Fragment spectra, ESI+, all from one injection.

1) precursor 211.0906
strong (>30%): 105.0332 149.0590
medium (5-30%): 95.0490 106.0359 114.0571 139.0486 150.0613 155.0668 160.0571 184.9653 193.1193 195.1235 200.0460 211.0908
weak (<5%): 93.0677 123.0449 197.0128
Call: By mass alone: 95.0490 C6H7O+. tR 107 s.

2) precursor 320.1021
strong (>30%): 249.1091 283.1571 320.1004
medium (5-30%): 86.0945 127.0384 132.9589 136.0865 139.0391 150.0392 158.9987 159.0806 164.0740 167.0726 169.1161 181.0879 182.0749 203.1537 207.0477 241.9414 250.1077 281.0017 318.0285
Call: By mass alone: 139.0391 C7H7O3+, 127.0384 C6H7O3+. tR 154 s.

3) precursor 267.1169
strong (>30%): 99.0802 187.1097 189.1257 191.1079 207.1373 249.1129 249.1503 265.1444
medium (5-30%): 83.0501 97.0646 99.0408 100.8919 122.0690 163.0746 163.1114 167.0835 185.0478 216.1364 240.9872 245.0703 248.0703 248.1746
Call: By mass alone: 163.1114 C11H15O+, 99.0802 C6H11O+, 97.0646 C6H9O+. tR 182 s.

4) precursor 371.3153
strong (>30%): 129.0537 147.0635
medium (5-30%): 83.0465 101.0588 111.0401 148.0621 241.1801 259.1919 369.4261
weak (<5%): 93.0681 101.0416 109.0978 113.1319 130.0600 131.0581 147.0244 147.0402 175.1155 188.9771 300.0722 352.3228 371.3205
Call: C22H43O4+; most likely C22H42O4 as [M+H]+. No structure assigned. Another ion of the same compound would help confirm this. Confidence 0.78. tR 499 s.

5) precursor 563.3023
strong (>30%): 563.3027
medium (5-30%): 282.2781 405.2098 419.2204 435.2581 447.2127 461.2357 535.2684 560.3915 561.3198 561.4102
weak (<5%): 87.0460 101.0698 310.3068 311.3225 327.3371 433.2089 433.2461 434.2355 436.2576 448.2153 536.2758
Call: Losses from the precursor: C2H4 to 535.2684. By mass alone: 101.0698 C4H9N2O+. tR 511 s.

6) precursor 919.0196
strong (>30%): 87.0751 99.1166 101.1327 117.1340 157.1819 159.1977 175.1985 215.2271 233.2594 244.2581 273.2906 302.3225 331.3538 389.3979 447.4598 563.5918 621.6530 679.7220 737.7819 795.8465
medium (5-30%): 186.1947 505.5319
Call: By mass alone: 101.1327 C7H17+, 99.1166 C7H15+. tR 578 s.

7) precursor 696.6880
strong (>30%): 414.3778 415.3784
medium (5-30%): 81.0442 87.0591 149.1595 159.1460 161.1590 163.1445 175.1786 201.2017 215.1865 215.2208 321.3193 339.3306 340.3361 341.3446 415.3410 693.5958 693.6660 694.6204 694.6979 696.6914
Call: By mass alone: 81.0442 C4H5N2+. tR 579 s.

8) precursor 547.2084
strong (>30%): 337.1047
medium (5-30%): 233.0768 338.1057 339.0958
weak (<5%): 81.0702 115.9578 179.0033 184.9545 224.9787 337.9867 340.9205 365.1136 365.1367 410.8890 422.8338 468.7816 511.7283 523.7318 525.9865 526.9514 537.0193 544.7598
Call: Ranked ion formulas (unconfirmed): C28H36O9P+, score 0.18. tR 701 s.

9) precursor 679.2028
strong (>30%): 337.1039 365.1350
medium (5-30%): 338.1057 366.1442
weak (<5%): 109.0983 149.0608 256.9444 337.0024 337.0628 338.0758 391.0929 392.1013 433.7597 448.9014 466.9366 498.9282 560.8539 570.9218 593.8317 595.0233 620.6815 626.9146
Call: Ranked ion formulas (unconfirmed): C35H35O14+, score 0.40. tR 757 s.

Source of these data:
Species: Homo sapiens
Acquired on: maXis
Preparation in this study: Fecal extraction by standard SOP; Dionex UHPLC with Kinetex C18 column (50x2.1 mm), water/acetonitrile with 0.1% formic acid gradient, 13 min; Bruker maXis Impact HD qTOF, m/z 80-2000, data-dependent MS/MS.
Material: feces
Study: Danone fermentation study
